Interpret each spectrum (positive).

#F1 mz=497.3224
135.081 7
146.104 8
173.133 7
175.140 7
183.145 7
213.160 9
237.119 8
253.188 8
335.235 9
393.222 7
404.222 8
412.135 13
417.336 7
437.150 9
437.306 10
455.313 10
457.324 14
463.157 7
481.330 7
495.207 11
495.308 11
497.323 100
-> Ion formula probably C29H46NaO5+. Another ion of the same compound would help confirm this. tR 4.6 min.

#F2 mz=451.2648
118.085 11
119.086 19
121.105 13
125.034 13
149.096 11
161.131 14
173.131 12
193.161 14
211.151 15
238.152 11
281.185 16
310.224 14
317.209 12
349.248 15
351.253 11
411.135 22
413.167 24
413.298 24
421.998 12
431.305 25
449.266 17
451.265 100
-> Ion formula probably C20H39N2O9+. Another ion of the same compound would help confirm this. tR 4.6 min.

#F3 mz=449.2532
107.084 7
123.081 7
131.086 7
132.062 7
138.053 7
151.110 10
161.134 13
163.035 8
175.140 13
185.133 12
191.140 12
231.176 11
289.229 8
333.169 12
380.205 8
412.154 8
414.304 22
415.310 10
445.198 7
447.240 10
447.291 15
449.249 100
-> Fragments with one fitting formula: 131.086 C10H11+, 123.081 C8H11O+. No formula scored well. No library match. tR 4.7 min.

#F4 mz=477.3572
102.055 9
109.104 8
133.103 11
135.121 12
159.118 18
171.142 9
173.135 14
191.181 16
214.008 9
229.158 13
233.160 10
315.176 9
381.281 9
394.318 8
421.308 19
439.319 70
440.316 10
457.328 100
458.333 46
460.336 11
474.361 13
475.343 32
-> Ion formula probably C29H49O5+. tR 4.9 min.

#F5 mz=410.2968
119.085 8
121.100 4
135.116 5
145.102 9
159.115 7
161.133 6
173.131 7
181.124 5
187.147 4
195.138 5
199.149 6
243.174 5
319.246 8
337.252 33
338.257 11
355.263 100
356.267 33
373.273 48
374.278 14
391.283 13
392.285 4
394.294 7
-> Fragments with one fitting formula: 161.133 C12H17+, 145.102 C11H13+, 135.116 C10H15+, 119.085 C9H11+. No formula scored well. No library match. tR 5.0 min.

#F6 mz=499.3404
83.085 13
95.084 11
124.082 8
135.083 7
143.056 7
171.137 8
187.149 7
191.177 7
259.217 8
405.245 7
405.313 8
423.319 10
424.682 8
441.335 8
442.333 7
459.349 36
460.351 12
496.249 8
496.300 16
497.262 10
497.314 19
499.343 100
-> Ion formula probably C31H47O5+. A better scan would help confirm this. tR 5.1 min.

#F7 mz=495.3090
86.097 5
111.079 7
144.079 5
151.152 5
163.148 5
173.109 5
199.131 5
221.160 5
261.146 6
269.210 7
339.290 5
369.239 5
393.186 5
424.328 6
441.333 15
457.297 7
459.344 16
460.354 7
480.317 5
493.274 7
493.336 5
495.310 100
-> Fragments with one fitting formula: 163.148 C12H19+, 86.097 C5H12N+. No formula scored well. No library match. tR 5.1 min.

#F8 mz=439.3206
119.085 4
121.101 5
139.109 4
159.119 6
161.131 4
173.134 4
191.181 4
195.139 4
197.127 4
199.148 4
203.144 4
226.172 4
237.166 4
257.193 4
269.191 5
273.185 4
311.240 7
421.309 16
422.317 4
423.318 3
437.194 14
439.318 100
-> Composition C29H43O3+; not identified further. tR 5.1 min.

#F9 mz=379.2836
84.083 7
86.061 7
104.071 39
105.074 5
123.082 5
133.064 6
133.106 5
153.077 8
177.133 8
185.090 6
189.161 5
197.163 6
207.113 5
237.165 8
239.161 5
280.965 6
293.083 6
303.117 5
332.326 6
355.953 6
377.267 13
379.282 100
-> Fragments with one fitting formula: 104.071 C4H10NO2+. No formula scored well. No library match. tR 5.3 min.

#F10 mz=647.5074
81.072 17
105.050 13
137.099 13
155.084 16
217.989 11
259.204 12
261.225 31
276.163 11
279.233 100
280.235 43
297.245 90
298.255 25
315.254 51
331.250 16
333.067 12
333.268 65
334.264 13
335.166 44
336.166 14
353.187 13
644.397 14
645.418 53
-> Ion formula probably C36H71O9+. Much of the strong signal is not assigned to this ion. tR 5.3 min.

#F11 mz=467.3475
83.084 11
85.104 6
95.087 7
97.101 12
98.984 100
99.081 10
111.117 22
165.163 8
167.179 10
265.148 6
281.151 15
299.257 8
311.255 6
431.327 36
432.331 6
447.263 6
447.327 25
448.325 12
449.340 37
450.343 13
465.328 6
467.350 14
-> Ion formula probably C26H47N2O5+. A better scan would help confirm this. tR 5.4 min.

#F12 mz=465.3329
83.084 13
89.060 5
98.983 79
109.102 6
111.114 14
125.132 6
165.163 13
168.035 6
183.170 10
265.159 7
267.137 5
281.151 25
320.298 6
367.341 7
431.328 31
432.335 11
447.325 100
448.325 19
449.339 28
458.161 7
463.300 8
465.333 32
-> Formula candidates: C24H50O6P+ 0.81. The first would be C24H49O6P as [M+H]+. Under C24H50O6P+: main product ions: 447.325 C24H48O5P+, 281.151 C12H26O5P+, 125.132 C9H17+, 109.102 C8H13+, 98.983 H4O4P+. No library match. tR 5.4 min.

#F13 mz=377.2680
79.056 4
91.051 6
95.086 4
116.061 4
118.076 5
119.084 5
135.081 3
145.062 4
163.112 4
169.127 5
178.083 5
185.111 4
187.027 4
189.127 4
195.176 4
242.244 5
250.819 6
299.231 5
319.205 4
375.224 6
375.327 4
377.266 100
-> Ion formula probably C23H37O4+. tR 5.5 min.

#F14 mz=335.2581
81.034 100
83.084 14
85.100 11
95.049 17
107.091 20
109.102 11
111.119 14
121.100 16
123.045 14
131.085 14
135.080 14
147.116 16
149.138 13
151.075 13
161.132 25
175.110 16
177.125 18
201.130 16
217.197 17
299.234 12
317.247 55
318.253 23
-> Composition C21H35O3+; not identified further. A better scan would help confirm this. tR 5.7 min.
Assigned peaks: 317.247 C21H33O2+; 161.132 C12H17+; 151.075 C9H11O2+; 147.116 C11H15+; 135.080 C9H11O+; 131.085 C10H11+; 109.102 C8H13+; 95.049 C6H7O+; 85.100 C6H13+; 81.034 C5H5O+

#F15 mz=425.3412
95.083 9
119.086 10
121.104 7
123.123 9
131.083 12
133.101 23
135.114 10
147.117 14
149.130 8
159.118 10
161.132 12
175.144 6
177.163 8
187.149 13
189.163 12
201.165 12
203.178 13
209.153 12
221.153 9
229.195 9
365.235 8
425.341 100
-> Ion formula probably C29H45O2+. tR 5.7 min.

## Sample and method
Species: Homo sapiens
Acquired on: maXis
Study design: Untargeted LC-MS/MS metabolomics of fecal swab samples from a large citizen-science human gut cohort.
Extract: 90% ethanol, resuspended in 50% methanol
Clinical group: unhealthy (not otherwise specified)
Material: feces
Study: AmericanGut3K dataset
